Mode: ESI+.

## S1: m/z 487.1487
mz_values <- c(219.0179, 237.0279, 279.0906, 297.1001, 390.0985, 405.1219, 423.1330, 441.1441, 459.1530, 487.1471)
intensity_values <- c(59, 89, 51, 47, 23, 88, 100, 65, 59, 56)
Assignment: Losses from the precursor: CO to 459.1530, CH2O2 to 441.1441, CH2O2 + H2O to 423.1330. Tentative formulas, best first: C27H23N2O7+ (94% of fragment height). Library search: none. Observed at 213 s.

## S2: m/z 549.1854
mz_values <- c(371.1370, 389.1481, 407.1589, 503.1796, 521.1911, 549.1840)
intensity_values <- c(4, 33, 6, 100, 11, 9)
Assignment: Losses from the precursor: CO to 521.1911, CH2O2 to 503.1796. Tentative formulas, best first: C29H29N2O9+ (89% of fragment height); C25H35NaO10P+ (93% of fragment height). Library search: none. Observed at 215 s.

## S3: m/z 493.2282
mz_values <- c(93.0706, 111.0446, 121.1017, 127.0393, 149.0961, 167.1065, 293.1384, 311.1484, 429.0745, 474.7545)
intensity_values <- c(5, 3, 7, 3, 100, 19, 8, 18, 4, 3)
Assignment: C22H37O12+; most likely C22H36O12 as [M+H]+. No structure assigned. Confidence 0.83. Observed at 223 s.
Possible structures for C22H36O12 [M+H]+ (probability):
- 0.10 CC(C)(O)C1CC=C(C(=O)OCC2OC(OC3(CO)OC(CO)CC3O)C(O)C(O)C2O)CC1 (in silico)
- 0.09 CC(C)(O)C1CC=C(C(=O)OCC2OC(OC3(C)OC(CO)C(O)C3O)C(O)C(O)C2O)CC1 (in silico)
- 0.81 other
Fragment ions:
- 93.0706 C7H9+
- 121.1017 C9H13+
- 149.0961 C10H13O+
- 167.1065 C10H15O2+
- 311.1484 C16H23O6+

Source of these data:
Organism or sample type: Salvia apiana
Mass spectrometer: Orbitrap Fusion
Setting: botanical garden, adult live plants
Material: leaf
Project: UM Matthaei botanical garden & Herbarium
